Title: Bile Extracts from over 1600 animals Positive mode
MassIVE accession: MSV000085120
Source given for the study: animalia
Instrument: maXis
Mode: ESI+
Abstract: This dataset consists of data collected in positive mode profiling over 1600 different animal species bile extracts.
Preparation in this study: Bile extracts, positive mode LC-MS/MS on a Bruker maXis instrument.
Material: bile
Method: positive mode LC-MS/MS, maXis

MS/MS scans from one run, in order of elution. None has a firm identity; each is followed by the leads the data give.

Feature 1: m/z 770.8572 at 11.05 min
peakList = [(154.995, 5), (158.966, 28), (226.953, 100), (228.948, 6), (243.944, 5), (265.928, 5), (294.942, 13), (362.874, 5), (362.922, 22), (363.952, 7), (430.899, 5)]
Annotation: Likely salt cluster ion: C11H7O18F6Na10+. Estimated probability 0.90.

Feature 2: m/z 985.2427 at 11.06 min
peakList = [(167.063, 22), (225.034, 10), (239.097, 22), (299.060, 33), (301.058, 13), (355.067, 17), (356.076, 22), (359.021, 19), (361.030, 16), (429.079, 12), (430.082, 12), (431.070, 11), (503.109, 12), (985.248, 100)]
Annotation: Reads as siloxane background ion. This scan alone may not settle the call. Estimated probability 0.93.

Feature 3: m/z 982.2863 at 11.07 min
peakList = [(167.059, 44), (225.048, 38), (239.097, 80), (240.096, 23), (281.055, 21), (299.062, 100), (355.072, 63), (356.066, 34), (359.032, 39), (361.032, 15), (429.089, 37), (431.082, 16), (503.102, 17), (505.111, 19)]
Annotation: Reads as siloxane background ion. Estimated probability 0.95.
